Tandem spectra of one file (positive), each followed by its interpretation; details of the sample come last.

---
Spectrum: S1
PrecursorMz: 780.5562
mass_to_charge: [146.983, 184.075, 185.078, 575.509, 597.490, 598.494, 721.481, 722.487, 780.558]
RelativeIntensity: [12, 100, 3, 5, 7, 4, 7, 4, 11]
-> Peaks explained: 722.487 C38H70NNaO8P+, 721.481 C39H71NaO8P+, 146.983 C2H5NaO4P+. Best ion formula, uncertain: C42H80NNaO8P+. Confidence 0.62. It comes off at 477 s.

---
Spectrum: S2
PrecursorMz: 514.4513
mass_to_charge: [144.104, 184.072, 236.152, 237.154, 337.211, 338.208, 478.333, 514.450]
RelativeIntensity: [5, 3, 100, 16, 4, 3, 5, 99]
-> Ranked ion formulas (unconfirmed): C30H60NO5+ (score 0.50, explains 76%). Assuming C30H60NO5+: main product ions: 236.152 C10H22NO5+, 144.104 C7H14NO2+. It comes off at 496 s.

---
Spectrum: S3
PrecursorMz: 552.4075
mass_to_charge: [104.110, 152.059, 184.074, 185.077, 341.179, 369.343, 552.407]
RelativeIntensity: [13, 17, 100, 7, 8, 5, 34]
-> Fragment formulas: 341.179 C14H30O7P+, 184.074 C5H15NO4P+, 104.110 C5H14NO+. C28H59NO7P+; most likely C28H58NO7P as [M+H]+. No structure assigned. Likely class: Glycerophospholipids. Confidence 0.93. It comes off at 501 s.

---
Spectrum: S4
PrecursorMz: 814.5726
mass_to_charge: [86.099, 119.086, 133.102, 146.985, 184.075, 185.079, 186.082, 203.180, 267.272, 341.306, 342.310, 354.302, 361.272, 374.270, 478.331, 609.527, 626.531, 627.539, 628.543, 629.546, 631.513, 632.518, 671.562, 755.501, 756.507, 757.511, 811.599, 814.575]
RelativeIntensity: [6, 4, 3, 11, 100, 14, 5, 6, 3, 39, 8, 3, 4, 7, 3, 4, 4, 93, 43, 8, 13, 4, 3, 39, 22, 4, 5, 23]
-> Neutral losses: C3H9N to 755.501. Fragments with one fitting formula: 86.099 C5H12N+. It comes off at 514 s.

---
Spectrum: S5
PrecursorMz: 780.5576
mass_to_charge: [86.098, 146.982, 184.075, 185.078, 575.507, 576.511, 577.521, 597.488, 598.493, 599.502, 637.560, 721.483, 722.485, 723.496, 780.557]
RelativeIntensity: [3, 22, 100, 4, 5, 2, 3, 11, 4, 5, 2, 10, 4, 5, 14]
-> Neutral losses: C3H9N to 721.483. Fragment formulas: 723.496 C39H73NaO8P+, 721.483 C39H71NaO8P+, 146.982 C2H5NaO4P+. Best ion formula, uncertain: C42H80NNaO8P+. Likely class: Glycerophospholipids. Confidence 0.62. It comes off at 571 s.

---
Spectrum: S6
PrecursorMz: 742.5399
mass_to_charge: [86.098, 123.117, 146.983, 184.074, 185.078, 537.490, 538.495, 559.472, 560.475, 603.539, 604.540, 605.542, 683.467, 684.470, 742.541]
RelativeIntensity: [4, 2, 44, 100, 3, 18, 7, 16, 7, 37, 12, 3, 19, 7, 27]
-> Neutral losses: C3H9N to 683.467. Main product ions: 683.467 C36H69NaO8P+, 603.539 C37H72NaO4+, 146.983 C2H5NaO4P+, 86.098 C5H12N+. Best ion formula, uncertain: C39H78NNaO8P+. Likely class: Glycerophospholipids. Confidence 0.82. It comes off at 572 s.

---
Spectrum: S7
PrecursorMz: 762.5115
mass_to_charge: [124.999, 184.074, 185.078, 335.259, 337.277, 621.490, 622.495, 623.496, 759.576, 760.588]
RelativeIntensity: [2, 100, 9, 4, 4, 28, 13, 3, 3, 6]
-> Neutral losses: C2H8NO4P to 621.490. Composition C43H73NO8P+; not identified further. Likely class: Glycerophospholipids. A better scan would help confirm this. Confidence 0.94. It comes off at 602 s.

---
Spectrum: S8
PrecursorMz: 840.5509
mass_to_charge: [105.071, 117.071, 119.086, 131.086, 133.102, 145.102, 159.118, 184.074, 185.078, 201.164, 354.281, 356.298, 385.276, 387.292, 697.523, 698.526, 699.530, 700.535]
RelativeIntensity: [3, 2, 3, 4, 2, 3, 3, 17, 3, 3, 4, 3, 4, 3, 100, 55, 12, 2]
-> Fragment formulas: 184.074 C5H15NO4P+, 131.086 C10H11+. Best ion formula, uncertain: C49H79NO8P+. Likely class: Glycerophospholipids. Confidence 0.86. It comes off at 610 s.

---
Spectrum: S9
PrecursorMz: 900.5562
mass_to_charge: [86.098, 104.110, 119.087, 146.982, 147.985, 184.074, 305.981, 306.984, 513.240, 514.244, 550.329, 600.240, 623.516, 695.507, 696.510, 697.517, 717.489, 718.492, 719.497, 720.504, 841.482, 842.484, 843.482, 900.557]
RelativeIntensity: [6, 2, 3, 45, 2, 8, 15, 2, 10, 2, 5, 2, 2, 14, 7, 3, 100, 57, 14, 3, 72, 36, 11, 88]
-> Neutral losses: C3H9N to 841.482. Assigned ions: 841.482 C49H71NaO8P+, 146.982 C2H5NaO4P+, 86.098 C5H12N+. Likely the lipid PC 44:12 (C52H80NO8P, [M+Na]+). Confidence 0.85. It comes off at 622 s.

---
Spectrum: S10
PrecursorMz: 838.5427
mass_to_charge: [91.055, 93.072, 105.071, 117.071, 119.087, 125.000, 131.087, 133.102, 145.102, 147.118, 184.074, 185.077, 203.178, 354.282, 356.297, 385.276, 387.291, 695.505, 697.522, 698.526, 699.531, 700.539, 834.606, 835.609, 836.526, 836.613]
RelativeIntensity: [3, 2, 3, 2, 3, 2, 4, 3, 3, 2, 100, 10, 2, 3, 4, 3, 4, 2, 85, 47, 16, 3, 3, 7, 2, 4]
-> Neutral losses: C2H8NO4P to 697.522. Main product ions: 356.297 C24H38NO+, 184.074 C5H15NO4P+, 131.087 C10H11+. Best ion formula, uncertain: C49H77NO8P+. Likely class: Glycerophospholipids. Confidence 0.57. It comes off at 625 s.

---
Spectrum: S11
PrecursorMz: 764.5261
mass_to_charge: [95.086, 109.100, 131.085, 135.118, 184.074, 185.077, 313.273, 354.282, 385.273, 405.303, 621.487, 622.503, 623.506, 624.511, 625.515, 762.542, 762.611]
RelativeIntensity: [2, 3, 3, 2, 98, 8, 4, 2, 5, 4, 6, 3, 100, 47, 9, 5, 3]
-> Neutral losses: C2H8NO4P to 623.506. Peaks explained: 405.303 C25H41O4+, 184.074 C5H15NO4P+. Composition C43H75NO8P+; not identified further. Confidence 0.99. It comes off at 625 s.

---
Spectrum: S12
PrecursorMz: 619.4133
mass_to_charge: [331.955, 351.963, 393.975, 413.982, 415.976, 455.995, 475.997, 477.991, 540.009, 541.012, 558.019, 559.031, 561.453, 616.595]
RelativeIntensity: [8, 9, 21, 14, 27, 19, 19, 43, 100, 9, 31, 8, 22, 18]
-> Best ion formula, uncertain: C30H60NaO11+. Some main peaks are unassigned, so the spectrum may be mixed. It comes off at 686 s.

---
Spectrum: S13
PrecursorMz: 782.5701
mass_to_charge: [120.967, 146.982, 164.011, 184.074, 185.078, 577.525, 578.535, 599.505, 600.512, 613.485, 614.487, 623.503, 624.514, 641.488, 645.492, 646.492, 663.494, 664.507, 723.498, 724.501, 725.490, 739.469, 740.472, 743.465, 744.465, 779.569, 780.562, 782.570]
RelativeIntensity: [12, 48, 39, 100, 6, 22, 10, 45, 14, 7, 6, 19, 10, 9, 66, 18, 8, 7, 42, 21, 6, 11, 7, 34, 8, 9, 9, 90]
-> Neutral losses: C3H9N to 723.498. Best ion formula, uncertain: C42H82NNaO8P+. A better scan would help confirm this. Confidence 0.72. It comes off at 692 s.

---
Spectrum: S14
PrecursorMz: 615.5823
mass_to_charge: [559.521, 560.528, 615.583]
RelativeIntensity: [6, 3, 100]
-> Neutral losses: C4H8 to 559.521. Tentatively CCCCCCCCCCCCCCCCCC(=O)NCCNC(=O)CCCCCCCCCCCCCCCCC or a related isomer (C38H76N2O2, [M+Na]+). Likely class: Fatty Acyls. Another ion of the same compound would help confirm this. Confidence 0.66. It comes off at 722 s.

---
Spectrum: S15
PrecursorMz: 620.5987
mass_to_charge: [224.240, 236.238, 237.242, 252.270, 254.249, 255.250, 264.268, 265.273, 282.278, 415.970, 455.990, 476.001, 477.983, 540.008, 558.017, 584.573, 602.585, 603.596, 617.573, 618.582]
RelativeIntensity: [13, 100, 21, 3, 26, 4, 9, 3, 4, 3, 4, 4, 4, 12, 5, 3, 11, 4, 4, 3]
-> Neutral losses: H2O to 602.585. Fragment formulas: 602.585 C40H76NO2+, 264.268 C18H34N+, 254.249 C16H32NO+, 236.238 C16H30N+, 224.240 C15H30N+. A weak lead: Cer 40:2;O2, C40H77NO3, [M+H]+. Confidence 0.54. It comes off at 782 s.

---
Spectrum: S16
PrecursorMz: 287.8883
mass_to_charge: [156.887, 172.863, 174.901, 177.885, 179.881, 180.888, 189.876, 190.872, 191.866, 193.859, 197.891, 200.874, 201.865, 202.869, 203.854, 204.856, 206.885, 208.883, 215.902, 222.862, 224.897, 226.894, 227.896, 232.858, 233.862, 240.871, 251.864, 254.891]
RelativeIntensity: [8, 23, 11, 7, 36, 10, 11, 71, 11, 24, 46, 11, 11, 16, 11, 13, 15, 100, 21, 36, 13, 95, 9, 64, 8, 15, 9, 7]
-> Reads as inorganic or metal-containing ion. Confidence 0.80. It comes off at 799 s.

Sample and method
Source given for the study: food metagenome
Acquired on: maXis
Preparation in this study: Global FoodOmics ethanol extraction; C18 reversed-phase UHPLC; Bruker maXis Impact QTOF, positive polarity data-dependent LC-MS/MS.
Extract: ethanol
Material: utaka (fish)
Setting: food
Method: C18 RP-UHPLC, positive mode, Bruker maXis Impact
Food type: Fish_NS_as_to_type_raw
Dataset: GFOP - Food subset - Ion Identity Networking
Tags: GFOP, Food, FoodOmics, untargeted metabolomics
MassIVE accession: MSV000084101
